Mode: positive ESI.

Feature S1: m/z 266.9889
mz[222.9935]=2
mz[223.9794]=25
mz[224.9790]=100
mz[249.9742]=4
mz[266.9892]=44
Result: Likely inorganic or metal-containing ion. Estimated probability 0.80. RT = 4652 s

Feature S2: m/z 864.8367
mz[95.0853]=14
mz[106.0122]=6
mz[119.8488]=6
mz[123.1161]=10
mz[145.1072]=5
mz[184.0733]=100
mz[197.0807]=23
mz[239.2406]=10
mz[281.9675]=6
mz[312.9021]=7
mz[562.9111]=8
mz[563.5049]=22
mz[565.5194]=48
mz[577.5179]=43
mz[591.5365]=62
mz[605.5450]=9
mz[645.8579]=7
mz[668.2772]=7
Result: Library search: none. No formula scored well. By mass alone: 123.1161 C9H15+, 95.0853 C7H11+. RT = 4380 s

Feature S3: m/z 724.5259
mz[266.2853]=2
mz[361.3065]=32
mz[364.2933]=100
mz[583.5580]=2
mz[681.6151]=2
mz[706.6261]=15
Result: The ion is C41H75NO7P+. This scan alone may not settle the call. Some main peaks are unassigned, so the spectrum may be mixed. RT = 4471 s

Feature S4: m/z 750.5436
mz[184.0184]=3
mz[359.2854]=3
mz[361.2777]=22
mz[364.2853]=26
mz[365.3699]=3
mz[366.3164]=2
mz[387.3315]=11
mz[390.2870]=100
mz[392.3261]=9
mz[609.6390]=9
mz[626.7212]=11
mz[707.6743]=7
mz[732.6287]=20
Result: Tentative composition C43H77NO7P+. RT = 4649 s

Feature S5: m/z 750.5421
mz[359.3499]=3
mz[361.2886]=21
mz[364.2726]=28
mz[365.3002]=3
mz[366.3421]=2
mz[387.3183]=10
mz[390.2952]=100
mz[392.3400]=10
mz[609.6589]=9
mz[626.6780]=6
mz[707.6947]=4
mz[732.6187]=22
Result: Tentative composition C43H77NO7P+. RT = 4518 s

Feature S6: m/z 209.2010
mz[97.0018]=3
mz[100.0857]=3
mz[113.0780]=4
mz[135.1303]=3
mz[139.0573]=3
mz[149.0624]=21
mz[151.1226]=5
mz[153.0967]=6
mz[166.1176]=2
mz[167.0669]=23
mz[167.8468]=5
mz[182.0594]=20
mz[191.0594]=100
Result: The ion is C13H25N2+. This scan alone may not settle the call. Some main peaks are unassigned, so the spectrum may be mixed. RT = 4552 s

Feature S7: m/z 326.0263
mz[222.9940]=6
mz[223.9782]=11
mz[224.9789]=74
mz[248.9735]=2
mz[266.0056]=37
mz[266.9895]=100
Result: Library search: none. Formula candidates: C12H12N3O4S2+ (96% of fragment height). Losses from the precursor: C2H4O2 to 266.0056. RT = 4603 s

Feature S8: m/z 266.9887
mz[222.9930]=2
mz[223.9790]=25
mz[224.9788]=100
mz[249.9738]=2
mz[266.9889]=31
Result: Likely inorganic or metal-containing ion. Estimated probability 0.80. RT = 4523 s

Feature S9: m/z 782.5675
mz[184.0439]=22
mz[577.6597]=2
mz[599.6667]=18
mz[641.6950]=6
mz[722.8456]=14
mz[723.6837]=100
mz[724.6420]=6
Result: Tentative composition C44H81NO8P+. Some main peaks are unassigned, so the spectrum may be mixed. RT = 4698 s

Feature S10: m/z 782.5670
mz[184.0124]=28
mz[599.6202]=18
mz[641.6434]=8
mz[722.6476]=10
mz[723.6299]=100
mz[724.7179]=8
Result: Tentative composition C44H81NO8P+. This scan alone may not settle the call. Some main peaks are unassigned, so the spectrum may be mixed. RT = 4638 s

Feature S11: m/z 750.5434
mz[184.0616]=3
mz[359.1627]=2
mz[361.2747]=25 (C23H37O3+)
mz[364.2800]=28
mz[365.3221]=4 (C27H41+)
mz[366.2657]=2
mz[386.4056]=2
mz[387.3135]=12 (C25H41NO2+•)
mz[390.3064]=100
mz[392.2933]=10
mz[484.3980]=2
mz[609.6343]=10
mz[626.7592]=8
mz[707.6912]=7
mz[732.6786]=19
Result: Probably PE O-38:5;O, C43H78NO8P, as [M+H-H2O]+. Estimated probability 0.71. RT = 4586 s

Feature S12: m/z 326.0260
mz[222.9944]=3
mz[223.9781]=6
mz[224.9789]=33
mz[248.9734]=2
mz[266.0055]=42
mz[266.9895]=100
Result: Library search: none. Formula candidates: C12H12N3O4S2+ (95% of fragment height). If right, neutral C12H11N3O4S2, [M+H]+. Under C12H12N3O4S2+: fragment formulas: 266.9895 C10H7N2O3S2+, 266.0055 C10H8N3O2S2+, 224.9789 C8H5N2O2S2+, 223.9781 C4H6N3O4S2+. Losses from the precursor: C2H4O2 to 266.0055. RT = 4535 s

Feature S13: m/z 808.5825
mz[124.9997]=2
mz[146.9818]=16
mz[184.0732]=100 (C5H15NO4P+)
mz[185.0771]=2
mz[603.5342]=8 (C39H71O4+)
mz[624.5098]=2
mz[625.5155]=22
mz[749.5050]=12
mz[808.5797]=8 (C46H83NO8P+ precursor)
Result: Tentative composition C46H83NO8P+. This scan alone may not settle the call. Estimated probability 0.82. RT = 4675 s

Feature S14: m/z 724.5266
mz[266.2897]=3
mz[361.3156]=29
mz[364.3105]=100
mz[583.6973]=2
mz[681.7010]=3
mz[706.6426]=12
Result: The ion is C41H75NO7P+. Class: Glycerophospholipids. This scan alone may not settle the call. Estimated probability 0.98. RT = 4662 s

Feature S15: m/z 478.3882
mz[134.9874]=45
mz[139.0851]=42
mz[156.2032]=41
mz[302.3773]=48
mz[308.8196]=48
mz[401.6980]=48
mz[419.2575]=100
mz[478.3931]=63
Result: Tentative composition C29H52NO4+. This scan alone may not settle the call. RT = 4588 s

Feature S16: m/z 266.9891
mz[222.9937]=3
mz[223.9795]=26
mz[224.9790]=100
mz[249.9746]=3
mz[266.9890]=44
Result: Likely inorganic or metal-containing ion. Estimated probability 0.80. RT = 4591 s

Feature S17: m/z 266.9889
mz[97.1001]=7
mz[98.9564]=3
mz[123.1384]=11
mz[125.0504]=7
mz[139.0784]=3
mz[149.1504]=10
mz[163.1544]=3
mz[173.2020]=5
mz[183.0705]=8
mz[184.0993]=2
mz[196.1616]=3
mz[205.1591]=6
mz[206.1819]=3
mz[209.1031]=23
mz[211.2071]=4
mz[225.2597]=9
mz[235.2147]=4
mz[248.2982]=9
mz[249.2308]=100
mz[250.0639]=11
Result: Likely inorganic or metal-containing ion. This scan alone may not settle the call. Estimated probability 0.78. RT = 4714 s

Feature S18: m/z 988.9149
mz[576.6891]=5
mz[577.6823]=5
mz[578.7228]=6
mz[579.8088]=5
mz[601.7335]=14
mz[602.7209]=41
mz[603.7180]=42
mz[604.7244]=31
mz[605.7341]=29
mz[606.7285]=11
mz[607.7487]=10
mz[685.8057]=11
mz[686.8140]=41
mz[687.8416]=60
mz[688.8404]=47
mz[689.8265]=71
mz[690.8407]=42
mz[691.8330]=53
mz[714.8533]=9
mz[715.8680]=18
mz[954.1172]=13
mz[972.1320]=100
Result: Tentative composition C63H120NO6+. What was isolated is the M+2 isotope of that ion. RT = 4397 s

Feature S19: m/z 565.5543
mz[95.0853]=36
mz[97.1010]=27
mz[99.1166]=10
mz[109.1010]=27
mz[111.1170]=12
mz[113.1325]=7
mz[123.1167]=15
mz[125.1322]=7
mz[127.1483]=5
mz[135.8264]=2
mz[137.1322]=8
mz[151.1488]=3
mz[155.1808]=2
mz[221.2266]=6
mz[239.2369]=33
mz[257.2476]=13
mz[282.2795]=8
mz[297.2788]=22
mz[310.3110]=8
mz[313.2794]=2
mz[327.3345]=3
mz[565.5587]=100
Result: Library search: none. Formula candidates: C37H73O3+ (85% of fragment height). If right, neutral C37H72O3, [M+H]+. Under C37H73O3+: assigned ions: 297.2788 C19H37O2+, 257.2476 C16H33O2+, 239.2369 C16H31O+, 221.2266 C16H29+, 151.1488 C11H19+, 137.1322 C10H17+, 127.1483 C9H19+, 125.1322 C9H17+, 123.1167 C9H15+, 113.1325 C8H17+, 111.1170 C8H15+, 109.1010 C8H13+, 99.1166 C7H15+, 97.1010 C7H13+, 95.0853 C7H11+. RT = 4383 s

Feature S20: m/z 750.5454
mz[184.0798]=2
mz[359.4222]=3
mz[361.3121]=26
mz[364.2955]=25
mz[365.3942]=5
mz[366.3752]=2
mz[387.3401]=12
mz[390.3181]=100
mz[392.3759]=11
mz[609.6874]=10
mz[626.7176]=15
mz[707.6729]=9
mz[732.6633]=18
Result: Tentative composition C43H77NO7P+. This scan alone may not settle the call. RT = 4711 s

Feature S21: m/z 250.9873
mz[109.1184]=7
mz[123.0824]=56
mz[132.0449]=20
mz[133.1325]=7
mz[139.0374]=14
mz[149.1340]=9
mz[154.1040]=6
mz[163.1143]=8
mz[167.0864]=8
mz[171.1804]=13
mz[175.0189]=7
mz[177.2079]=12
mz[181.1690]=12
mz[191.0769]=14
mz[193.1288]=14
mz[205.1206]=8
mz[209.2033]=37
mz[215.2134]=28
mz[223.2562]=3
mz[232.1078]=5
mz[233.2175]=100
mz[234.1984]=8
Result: Likely inorganic or metal-containing ion. This scan alone may not settle the call. Estimated probability 0.78. RT = 4640 s

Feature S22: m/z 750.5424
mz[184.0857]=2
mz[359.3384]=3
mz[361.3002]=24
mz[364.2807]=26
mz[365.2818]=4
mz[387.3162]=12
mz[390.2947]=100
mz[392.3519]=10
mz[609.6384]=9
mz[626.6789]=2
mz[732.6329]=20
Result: Tentative composition C43H77NO7P+. RT = 4448 s

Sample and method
Species: Papio anubis
Acquired on: LTQ Orbitrap Velos (Thermo Scientific)
Material: fetal cardiac tissue
Project: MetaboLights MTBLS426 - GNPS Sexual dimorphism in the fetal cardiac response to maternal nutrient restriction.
Tags: Papio anubis
